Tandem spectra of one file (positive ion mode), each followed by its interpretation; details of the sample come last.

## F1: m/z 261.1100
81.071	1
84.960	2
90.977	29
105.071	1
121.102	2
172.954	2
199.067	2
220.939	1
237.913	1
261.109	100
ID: Likely inorganic or metal-containing ion. Retention 220 s.

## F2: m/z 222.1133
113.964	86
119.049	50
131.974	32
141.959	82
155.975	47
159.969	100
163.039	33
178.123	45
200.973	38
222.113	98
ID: Best ion formula, uncertain: C12H16NO3+. This scan alone may not settle the call. Much of the strong signal is not assigned to this ion. Retention 222 s.

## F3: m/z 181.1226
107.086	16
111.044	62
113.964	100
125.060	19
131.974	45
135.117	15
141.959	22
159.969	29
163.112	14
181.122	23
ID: Ion C11H17O2+, likely [M+H]+ of C11H16O2; structure open. Much of the strong signal is not assigned to this ion. Retention 240 s.

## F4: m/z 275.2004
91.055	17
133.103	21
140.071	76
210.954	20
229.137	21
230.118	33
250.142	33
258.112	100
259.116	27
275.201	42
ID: Composition C18H27O2+; not identified further. This scan alone may not settle the call. Much of the strong signal is not assigned to this ion. Retention 218 s.

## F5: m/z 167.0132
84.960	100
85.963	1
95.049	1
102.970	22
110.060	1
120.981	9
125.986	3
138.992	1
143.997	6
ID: Likely inorganic or metal-containing ion. Retention 238 s.

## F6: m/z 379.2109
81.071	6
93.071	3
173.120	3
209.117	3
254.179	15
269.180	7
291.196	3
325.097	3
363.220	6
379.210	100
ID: Best ion formula, uncertain: C17H27N6O4+. The call may need more than this one scan. Retention 232 s.

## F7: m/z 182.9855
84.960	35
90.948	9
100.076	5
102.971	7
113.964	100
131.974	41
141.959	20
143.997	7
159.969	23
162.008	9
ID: Likely inorganic or metal-containing ion. Retention 227 s.

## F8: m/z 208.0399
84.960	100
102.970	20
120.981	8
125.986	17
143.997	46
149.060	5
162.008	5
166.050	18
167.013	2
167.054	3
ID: Probably not a sample metabolite as such: calcium adduct ion, CaC7H10N3O2+. This scan alone may not settle the call. Retention 222 s.

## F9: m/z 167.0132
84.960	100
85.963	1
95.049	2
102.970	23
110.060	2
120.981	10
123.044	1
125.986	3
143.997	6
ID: Likely inorganic or metal-containing ion. Retention 220 s.

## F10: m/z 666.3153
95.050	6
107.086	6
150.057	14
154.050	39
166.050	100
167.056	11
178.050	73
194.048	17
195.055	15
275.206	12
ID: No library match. No confident formula. Low-mass fragments fit 107.086 C8H11+, 95.050 C6H7O+. Retention 237 s.

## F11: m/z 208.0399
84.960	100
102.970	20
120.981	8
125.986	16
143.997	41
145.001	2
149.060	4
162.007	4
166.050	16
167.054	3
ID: Probably not a sample metabolite as such: calcium adduct ion, CaC7H10N3O2+. Retention 216 s.

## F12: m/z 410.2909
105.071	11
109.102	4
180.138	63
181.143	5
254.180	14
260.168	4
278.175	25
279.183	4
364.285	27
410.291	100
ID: Best ion formula, uncertain: C23H40NO5+. Retention 236 s.
Peak assignments: 410.291 C23H40NO5+ (precursor) | 364.285 C22H38NO3+ | 278.175 C16H24NO3+ | 180.138 C11H18NO+ | 109.102 C8H13+ | 105.071 C8H9+

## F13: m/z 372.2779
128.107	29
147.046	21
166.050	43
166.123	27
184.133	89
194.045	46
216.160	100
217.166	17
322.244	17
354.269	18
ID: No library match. No confident formula. Low-mass fragments fit 128.107 C7H14NO+. Retention 222 s.

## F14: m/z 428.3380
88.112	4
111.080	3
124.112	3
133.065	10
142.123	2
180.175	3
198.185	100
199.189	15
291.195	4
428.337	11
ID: Best ion formula, uncertain: C24H46NO5+. This scan alone may not settle the call. Retention 240 s.
Peak assignments: 428.337 C24H46NO5+ (precursor) | 198.185 C12H24NO+ | 133.065 C9H9O+

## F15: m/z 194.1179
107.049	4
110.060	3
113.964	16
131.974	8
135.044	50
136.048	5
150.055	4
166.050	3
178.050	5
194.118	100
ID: Best ion formula, uncertain: C11H16NO2+. Retention 240 s.
Peak assignments: 194.118 C11H16NO2+ (precursor) | 150.055 C8H8NO2+ | 135.044 C8H7O2+ | 110.060 C6H8NO+ | 107.049 C7H7O+

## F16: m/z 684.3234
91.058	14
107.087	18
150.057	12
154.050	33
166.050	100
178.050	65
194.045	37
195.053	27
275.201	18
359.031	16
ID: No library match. No confident formula. Low-mass fragments fit 107.087 C8H11+. Retention 229 s.

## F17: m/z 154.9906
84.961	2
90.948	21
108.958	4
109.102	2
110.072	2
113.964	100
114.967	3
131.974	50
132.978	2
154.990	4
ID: Likely inorganic or metal-containing ion. Retention 223 s.

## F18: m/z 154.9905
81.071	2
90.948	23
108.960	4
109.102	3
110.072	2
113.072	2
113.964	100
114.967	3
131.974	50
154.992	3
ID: Likely inorganic or metal-containing ion. Retention 238 s.

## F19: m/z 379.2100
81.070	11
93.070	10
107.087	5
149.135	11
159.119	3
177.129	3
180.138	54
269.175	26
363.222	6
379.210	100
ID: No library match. No confident formula. Low-mass fragments fit 107.087 C8H11+, 93.070 C7H9+, 81.070 C6H9+. Retention 239 s.

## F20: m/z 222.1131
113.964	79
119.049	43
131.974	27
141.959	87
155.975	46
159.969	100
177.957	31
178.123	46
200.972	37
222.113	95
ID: Best ion formula, uncertain: C12H16NO3+. This scan alone may not settle the call. Much of the strong signal is not assigned to this ion. Retention 216 s.

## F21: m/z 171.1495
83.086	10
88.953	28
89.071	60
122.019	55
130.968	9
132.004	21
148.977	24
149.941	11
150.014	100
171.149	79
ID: Best ion formula, uncertain: C9H19N2O+. The call may need more than this one scan. Much of the strong signal is not assigned to this ion. Retention 231 s.

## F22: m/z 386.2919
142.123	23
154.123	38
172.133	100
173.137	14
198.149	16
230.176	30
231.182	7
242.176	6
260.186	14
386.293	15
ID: Best ion formula, uncertain: C21H40NO5+. Retention 237 s.
Peak assignments: 386.293 C21H40NO5+ (precursor) | 260.186 C13H26NO4+ | 242.176 C13H24NO3+ | 230.176 C12H24NO3+ | 198.149 C11H20NO2+ | 172.133 C9H18NO2+ | 154.123 C9H16NO+ | 142.123 C8H16NO+

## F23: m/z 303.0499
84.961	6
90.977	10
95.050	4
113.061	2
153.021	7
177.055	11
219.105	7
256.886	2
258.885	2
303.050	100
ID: Best ion formula, uncertain: C15H11O7+. Retention 221 s.

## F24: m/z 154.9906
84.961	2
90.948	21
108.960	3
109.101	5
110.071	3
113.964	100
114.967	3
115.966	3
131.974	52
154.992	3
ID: Likely inorganic or metal-containing ion. Retention 216 s.

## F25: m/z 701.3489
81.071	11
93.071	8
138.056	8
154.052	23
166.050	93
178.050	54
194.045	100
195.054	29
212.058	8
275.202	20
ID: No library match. No confident formula. Low-mass fragments fit 93.071 C7H9+, 81.071 C6H9+. Retention 237 s.

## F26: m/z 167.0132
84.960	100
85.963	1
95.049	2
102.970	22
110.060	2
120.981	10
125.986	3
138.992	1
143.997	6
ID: Likely inorganic or metal-containing ion. Retention 226 s.

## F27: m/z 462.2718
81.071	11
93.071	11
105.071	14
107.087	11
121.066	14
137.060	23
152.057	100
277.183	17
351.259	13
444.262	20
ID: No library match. No confident formula. Losses from the precursor: H2O to 444.262. Low-mass fragments fit 93.071 C7H9+, 81.071 C6H9+. Retention 217 s.

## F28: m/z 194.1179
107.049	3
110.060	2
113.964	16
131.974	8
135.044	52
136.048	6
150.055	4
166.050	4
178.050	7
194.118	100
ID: Best ion formula, uncertain: C11H16NO2+. Retention 220 s.
Peak assignments: 194.118 C11H16NO2+ (precursor) | 150.055 C8H8NO2+ | 135.044 C8H7O2+ | 110.060 C6H8NO+ | 107.049 C7H7O+

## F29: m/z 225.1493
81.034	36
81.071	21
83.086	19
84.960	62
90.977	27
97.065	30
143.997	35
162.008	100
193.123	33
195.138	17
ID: Ion C13H21O3+, likely [M+H]+ of C13H20O3; structure open. Much of the strong signal is not assigned to this ion. Retention 218 s.

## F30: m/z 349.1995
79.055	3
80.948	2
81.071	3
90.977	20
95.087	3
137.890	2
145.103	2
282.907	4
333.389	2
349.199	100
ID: Best ion formula, uncertain: C20H29O5+. This scan alone may not settle the call. Retention 234 s.

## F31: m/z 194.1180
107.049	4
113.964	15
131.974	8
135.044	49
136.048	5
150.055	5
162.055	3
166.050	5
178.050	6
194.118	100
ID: Best ion formula, uncertain: C11H16NO2+. Retention 226 s.
Peak assignments: 194.118 C11H16NO2+ (precursor) | 150.055 C8H8NO2+ | 135.044 C8H7O2+ | 107.049 C7H7O+

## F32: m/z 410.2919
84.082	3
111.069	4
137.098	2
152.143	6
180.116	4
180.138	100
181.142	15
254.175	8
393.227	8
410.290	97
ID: Best ion formula, uncertain: C23H40NO5+. This scan alone may not settle the call. Retention 230 s.
Peak assignments: 410.290 C23H40NO5+ (precursor) | 254.175 C14H24NO3+ | 180.138 C11H18NO+ | 152.143 C10H18N+

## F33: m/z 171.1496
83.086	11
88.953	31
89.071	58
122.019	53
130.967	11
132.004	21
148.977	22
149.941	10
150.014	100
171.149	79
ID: Best ion formula, uncertain: C9H19N2O+. The call may need more than this one scan. Much of the strong signal is not assigned to this ion. Retention 219 s.

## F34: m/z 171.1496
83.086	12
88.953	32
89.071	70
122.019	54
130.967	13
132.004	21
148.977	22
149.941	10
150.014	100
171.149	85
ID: Best ion formula, uncertain: C9H19N2O+. The call may need more than this one scan. Much of the strong signal is not assigned to this ion. Retention 237 s.

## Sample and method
Species: Zea mays
Acquired on: Q-Exactive
Preparation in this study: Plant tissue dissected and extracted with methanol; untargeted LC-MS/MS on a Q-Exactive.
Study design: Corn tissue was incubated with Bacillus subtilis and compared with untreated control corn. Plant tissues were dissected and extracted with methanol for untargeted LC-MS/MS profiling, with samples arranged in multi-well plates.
Extract: methanol
Material: corn plant tissue
Treatment: untreated control
Project: Corn-Bacillus Interaction V
MassIVE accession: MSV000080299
